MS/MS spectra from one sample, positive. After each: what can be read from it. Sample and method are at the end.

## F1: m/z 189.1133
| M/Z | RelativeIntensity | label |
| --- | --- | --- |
| 105.071 | 21 |  |
| 106.909 | 18 |  |
| 107.061 | 708 | C6H7N2+ (loss of C4H6N2) |
| 108.065 | 23 |  |
| 116.967 | 18 |  |
| 119.087 | 28 |  |
| 125.098 | 18 |  |
| 145.102 | 20 |  |
| 148.087 | 778 | C8H10N3+ (loss of C2H3N) |
| 149.025 | 177 |  |
| 149.062 | 17 |  |
| 149.092 | 59 |  |
| 167.979 | 73 |  |
| 189.113 | 1000 | C10H13N4+ precursor |
Result: Composition C10H13N4+; not identified further. A better scan would help confirm this. Estimated probability 0.98. Retention time: 312 s.

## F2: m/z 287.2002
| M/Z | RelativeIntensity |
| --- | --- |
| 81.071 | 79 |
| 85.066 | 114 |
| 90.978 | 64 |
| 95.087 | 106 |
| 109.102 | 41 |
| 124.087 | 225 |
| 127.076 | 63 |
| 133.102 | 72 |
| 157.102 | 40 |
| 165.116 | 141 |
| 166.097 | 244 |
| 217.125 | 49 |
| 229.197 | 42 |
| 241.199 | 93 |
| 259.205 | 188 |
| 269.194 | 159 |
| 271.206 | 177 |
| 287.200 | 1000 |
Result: Ion formula probably C19H27O2+. A better scan would help confirm this. Retention time: 312 s.

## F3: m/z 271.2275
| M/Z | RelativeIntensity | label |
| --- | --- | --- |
| 81.070 | 484 | C6H9+ |
| 83.086 | 447 | C6H11+ |
| 90.055 | 535 |  |
| 95.086 | 1000 | C7H11+ |
| 97.102 | 315 | C7H13+ |
| 107.087 | 120 |  |
| 109.101 | 569 | C8H13+ |
| 111.118 | 162 |  |
| 121.103 | 151 |  |
| 123.117 | 267 | C9H15+ |
| 124.088 | 139 |  |
| 135.082 | 124 |  |
| 135.117 | 297 | C10H15+ |
| 137.134 | 106 |  |
| 207.213 | 160 |  |
| 217.199 | 140 |  |
| 235.209 | 127 |  |
| 271.228 | 397 | C16H31O3+ precursor |
Result: Ion C16H31O3+, likely [M+H]+ of C16H30O3; structure open. Estimated probability 0.89. Retention time: 312 s.

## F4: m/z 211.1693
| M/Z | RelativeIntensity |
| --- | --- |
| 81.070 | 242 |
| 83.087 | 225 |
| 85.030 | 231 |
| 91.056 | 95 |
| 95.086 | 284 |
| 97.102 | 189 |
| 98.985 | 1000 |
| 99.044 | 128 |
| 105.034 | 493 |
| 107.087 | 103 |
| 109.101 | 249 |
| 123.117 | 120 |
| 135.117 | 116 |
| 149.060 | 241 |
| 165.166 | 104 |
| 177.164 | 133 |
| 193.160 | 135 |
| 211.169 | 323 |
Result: Ion C13H23O2+, likely [M+H]+ of C13H22O2; structure open. Retention time: 313 s.

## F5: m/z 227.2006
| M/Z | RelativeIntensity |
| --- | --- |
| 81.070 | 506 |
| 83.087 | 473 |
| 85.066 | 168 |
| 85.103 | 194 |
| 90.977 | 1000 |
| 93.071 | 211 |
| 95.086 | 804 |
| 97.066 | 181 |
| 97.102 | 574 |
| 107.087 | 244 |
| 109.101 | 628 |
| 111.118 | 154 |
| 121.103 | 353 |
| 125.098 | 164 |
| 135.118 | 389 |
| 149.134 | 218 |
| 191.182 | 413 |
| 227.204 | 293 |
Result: Composition C14H27O2+; not identified further. A better scan would help confirm this. Retention time: 314 s.

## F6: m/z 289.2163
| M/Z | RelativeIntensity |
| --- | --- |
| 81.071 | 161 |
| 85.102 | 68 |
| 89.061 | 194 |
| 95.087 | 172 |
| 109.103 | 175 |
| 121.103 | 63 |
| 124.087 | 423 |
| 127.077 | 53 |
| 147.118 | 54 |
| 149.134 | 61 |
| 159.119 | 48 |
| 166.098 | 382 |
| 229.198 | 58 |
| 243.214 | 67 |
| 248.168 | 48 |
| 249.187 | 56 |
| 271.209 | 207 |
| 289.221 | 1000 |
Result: No annotation. Retention time: 314 s.

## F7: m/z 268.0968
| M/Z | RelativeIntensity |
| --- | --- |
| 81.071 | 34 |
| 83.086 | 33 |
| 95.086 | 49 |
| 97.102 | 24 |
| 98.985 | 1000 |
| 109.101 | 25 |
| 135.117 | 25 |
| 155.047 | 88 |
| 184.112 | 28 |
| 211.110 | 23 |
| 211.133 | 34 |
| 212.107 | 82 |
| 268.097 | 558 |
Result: Composition C16H14NO3+; not identified further. A better scan would help confirm this. Much of the strong signal is not assigned to this ion. Retention time: 315 s.

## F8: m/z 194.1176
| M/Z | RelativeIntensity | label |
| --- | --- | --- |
| 81.071 | 25 |  |
| 83.087 | 14 |  |
| 89.061 | 72 |  |
| 93.071 | 18 |  |
| 95.087 | 37 |  |
| 107.051 | 39 |  |
| 107.087 | 28 |  |
| 113.964 | 120 |  |
| 121.102 | 27 | C9H13+ (loss of C2H3NO2) |
| 131.976 | 51 |  |
| 133.087 | 22 |  |
| 135.044 | 548 | C8H7O2+ (loss of C3H9N) |
| 135.118 | 21 |  |
| 136.048 | 43 |  |
| 146.098 | 32 |  |
| 174.130 | 23 |  |
| 177.166 | 32 |  |
| 194.117 | 1000 | C11H16NO2+ precursor |
Result: Composition C11H16NO2+; not identified further. A better scan would help confirm this. Estimated probability 0.97. Retention time: 317 s.

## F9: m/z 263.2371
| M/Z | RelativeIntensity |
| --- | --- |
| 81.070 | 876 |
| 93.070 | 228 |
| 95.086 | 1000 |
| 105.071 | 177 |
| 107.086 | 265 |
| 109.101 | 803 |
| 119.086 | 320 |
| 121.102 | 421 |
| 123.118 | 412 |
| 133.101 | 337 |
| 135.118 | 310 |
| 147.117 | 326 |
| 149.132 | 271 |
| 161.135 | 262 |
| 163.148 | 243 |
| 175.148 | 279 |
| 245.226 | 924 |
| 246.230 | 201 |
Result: Formula candidates: C18H31O+ (72% of fragment height). If C18H31O+: fragment formulas: 245.226 C18H29+, 175.148 C13H19+, 163.148 C12H19+, 149.132 C11H17+, 147.117 C11H15+, 133.101 C10H13+, 121.102 C9H13+, 119.086 C9H11+, 109.101 C8H13+, 107.086 C8H11+, 95.086 C7H11+, 93.070 C7H9+, 81.070 C6H9+. Mass differences fit H2O to 245.226. Retention time: 319 s.

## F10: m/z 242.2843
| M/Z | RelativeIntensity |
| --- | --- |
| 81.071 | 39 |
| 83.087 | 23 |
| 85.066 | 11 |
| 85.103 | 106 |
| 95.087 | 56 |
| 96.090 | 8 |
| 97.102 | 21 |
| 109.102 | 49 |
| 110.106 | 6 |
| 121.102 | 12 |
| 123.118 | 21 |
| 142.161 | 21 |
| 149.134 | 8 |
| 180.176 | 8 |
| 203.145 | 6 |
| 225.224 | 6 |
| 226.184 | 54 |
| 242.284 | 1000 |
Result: Ion formula probably C16H36N+. A better scan would help confirm this. Retention time: 320 s.

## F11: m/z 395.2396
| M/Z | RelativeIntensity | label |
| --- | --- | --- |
| 81.071 | 12 |  |
| 89.061 | 10 |  |
| 95.087 | 9 |  |
| 119.087 | 17 |  |
| 223.097 | 9 |  |
| 287.202 | 9 |  |
| 303.230 | 145 | C18H32NaO2+ (loss of C2H4O4) |
| 304.235 | 27 |  |
| 315.197 | 10 |  |
| 335.169 | 15 |  |
| 336.174 | 12 |  |
| 349.234 | 404 | C19H34NaO4+ (loss of CH2O2) |
| 350.239 | 114 |  |
| 353.182 | 18 |  |
| 354.184 | 9 |  |
| 355.189 | 17 |  |
| 379.323 | 43 |  |
| 395.240 | 1000 | C20H36NaO6+ precursor |
Result: Ion formula probably C20H36NaO6+. Estimated probability 0.67. Retention time: 320 s.

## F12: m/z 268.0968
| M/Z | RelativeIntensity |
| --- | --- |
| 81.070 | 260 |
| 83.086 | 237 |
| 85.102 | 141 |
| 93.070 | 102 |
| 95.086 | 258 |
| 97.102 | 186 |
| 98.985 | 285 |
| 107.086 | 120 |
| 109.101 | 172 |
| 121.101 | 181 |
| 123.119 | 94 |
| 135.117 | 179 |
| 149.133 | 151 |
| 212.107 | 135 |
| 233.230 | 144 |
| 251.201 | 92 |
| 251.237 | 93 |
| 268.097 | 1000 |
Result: Ion formula probably C16H14NO3+. The call may need more than this one scan. Retention time: 321 s.

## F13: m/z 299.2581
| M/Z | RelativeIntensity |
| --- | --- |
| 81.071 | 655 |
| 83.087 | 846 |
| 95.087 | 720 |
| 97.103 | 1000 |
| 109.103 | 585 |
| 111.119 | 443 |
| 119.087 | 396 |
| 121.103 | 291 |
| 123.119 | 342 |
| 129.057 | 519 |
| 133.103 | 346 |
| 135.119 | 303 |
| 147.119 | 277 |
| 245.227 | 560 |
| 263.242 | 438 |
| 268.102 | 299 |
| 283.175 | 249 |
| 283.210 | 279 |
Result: Composition C18H35O3+; not identified further. A better scan would help confirm this. Much of the strong signal is not assigned to this ion. Retention time: 321 s.

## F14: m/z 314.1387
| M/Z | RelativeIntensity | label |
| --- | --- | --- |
| 91.055 | 327 | C7H7+ benzyl/tropylium |
| 92.058 | 76 |  |
| 149.023 | 140 | C8H5O3+ |
| 149.060 | 81 | C9H9O2+ |
| 150.027 | 34 |  |
| 212.107 | 23 |  |
| 268.097 | 1000 | C16H14NO3+ (loss of C2H6O) |
| 269.100 | 214 |  |
| 286.107 | 445 | C16H16NO4+ (loss of C2H4) |
| 287.110 | 96 |  |
Result: [M+H]+ of C18H19NO4, probably Coumarin 314, CCOC(=O)c1cc2cc3c4c(c2oc1=O)CCCN4CCC3. Class: Coumarins and derivatives. Estimated probability 0.88. Retention time: 322 s.
Candidates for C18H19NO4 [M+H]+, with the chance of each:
- Coumarin 314, CCOC(=O)c1cc2cc3c4c(c2oc1=O)CCCN4CCC3 0.88
- other 0.12

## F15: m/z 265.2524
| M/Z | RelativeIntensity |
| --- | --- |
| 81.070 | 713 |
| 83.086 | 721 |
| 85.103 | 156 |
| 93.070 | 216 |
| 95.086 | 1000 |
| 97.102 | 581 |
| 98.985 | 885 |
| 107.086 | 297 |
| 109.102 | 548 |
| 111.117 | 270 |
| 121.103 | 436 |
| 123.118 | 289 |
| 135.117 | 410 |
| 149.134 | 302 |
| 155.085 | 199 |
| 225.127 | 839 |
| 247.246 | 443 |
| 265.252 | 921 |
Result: Composition C18H33O+; not identified further. Retention time: 325 s.

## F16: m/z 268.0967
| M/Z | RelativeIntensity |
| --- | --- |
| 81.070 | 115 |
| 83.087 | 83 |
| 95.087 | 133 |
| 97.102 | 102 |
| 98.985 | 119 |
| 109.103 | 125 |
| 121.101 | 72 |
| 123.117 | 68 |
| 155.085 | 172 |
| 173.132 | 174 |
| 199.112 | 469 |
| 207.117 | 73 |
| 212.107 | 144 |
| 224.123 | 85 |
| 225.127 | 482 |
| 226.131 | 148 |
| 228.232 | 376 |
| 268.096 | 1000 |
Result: Ion formula probably C16H14NO3+. The call may need more than this one scan. Retention time: 327 s.

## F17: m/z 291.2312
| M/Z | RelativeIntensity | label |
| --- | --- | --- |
| 81.071 | 199 | C6H9+ |
| 85.065 | 556 | C5H9O+ |
| 95.086 | 264 | C7H11+ |
| 107.087 | 167 |  |
| 109.102 | 263 | C8H13+ |
| 119.087 | 140 |  |
| 121.103 | 153 |  |
| 135.117 | 189 | C10H15+ |
| 147.117 | 222 | C11H15+ |
| 149.132 | 212 | C11H17+ |
| 171.117 | 149 |  |
| 199.148 | 282 |  |
| 231.211 | 175 | C17H27+ (loss of C2H4O2) |
| 255.210 | 618 |  |
| 256.219 | 173 | C19H28+• |
| 273.221 | 603 | C19H29O+ (loss of H2O) |
| 274.224 | 135 |  |
| 291.231 | 1000 | C19H31O2+ precursor |
Result: Ion C19H31O2+, likely [M+H]+ of C19H30O2; structure open. Estimated probability 0.72. Retention time: 327 s.

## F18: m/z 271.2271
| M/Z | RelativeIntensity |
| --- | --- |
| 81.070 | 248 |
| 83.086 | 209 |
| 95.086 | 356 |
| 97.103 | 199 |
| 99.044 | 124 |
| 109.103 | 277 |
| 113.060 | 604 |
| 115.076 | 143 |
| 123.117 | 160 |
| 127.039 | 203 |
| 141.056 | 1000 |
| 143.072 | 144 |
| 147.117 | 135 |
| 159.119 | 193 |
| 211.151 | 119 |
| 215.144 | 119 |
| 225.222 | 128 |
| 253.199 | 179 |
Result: Ion C16H31O3+, likely [M+H]+ of C16H30O3; structure open. Retention time: 331 s.

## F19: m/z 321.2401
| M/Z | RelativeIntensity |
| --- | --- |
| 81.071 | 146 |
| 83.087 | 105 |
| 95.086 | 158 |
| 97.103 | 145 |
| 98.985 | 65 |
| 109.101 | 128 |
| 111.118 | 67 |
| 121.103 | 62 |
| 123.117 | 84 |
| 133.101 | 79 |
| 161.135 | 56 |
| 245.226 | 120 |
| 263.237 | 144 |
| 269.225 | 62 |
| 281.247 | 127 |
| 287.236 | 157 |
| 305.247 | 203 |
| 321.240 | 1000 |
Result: Ion C18H34NaO3+, likely [M+Na]+ of C18H34O3; structure open. Retention time: 334 s.

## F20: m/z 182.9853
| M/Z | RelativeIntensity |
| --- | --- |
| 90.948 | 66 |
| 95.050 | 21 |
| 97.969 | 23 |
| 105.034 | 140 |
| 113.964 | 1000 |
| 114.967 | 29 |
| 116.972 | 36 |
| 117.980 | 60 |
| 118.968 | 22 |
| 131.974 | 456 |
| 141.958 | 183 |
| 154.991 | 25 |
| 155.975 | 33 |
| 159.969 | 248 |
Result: Reads as inorganic or metal-containing ion. Estimated probability 0.80. Retention time: 336 s.

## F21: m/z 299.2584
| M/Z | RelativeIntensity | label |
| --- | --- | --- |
| 81.070 | 784 | C6H9+ |
| 83.086 | 853 | C6H11+ |
| 95.086 | 830 | C7H11+ |
| 97.102 | 1000 | C7H13+ |
| 107.086 | 198 | C8H11+ |
| 109.101 | 606 | C8H13+ |
| 111.117 | 433 | C8H15+ |
| 119.086 | 228 | C9H11+ |
| 121.101 | 268 | C9H13+ |
| 123.117 | 306 | C9H15+ |
| 133.103 | 307 |  |
| 135.117 | 220 | C10H15+ |
| 147.117 | 295 | C11H15+ |
| 149.133 | 205 | C11H17+ |
| 161.132 | 240 | C12H17+ |
| 245.226 | 488 | C18H29+ (loss of 3 H2O) |
| 263.237 | 488 | C18H31O+ (loss of 2 H2O) |
| 283.263 | 632 |  |
Result: Ion C18H35O3+, likely [M+H]+ of C18H34O3; structure open. Estimated probability 0.80. Retention time: 338 s.
Candidates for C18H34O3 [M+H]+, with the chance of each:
- FA 18:1+1O, CCCCCCCCC1OC1CCCCCCCC(=O)O 0.31
- 10-Oxooctadecanoic acid, CCCCCCCCC(=O)CCCCCCCCC(=O)O 0.05
- 12-Oxooctadecanoic acid, CCCCCCC(=O)CCCCCCCCCCC(=O)O 0.04
- other 0.60

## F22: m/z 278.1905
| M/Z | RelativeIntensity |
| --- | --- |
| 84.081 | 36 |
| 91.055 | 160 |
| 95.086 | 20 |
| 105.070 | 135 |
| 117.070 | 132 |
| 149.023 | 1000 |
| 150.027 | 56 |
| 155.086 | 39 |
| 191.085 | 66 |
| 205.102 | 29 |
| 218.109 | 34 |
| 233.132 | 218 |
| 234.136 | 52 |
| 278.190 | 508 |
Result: Composition C20H24N+; not identified further. Retention time: 338 s.

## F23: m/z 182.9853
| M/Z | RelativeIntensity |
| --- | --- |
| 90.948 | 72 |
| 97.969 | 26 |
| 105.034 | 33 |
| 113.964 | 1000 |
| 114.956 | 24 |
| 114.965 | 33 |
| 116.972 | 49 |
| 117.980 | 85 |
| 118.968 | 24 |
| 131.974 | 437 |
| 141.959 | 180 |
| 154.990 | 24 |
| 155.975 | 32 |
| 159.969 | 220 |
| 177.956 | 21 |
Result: Reads as inorganic or metal-containing ion. Estimated probability 0.80. Retention time: 341 s.

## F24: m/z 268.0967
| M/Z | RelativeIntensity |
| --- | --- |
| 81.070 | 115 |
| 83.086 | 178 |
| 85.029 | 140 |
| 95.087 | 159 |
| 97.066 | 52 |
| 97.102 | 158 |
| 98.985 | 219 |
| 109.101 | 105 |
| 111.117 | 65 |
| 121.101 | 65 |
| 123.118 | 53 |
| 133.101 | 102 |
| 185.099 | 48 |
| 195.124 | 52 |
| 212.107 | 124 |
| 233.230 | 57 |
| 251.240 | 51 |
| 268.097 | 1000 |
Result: Ion formula probably C16H14NO3+. The call may need more than this one scan. Retention time: 341 s.

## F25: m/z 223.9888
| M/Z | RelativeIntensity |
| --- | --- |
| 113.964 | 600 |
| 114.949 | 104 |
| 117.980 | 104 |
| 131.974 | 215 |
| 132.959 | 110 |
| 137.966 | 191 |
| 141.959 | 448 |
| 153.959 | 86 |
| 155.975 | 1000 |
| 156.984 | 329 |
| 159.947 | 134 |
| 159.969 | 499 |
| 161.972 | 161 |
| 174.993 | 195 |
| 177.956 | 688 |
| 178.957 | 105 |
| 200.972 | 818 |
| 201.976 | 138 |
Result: Reads as inorganic or metal-containing ion. Estimated probability 0.80. Retention time: 344 s.

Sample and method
Instrument: Orbitrap (Q-Exactive)
Preparation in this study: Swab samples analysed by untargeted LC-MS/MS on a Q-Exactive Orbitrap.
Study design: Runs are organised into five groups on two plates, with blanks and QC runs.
Run type: pooled QC
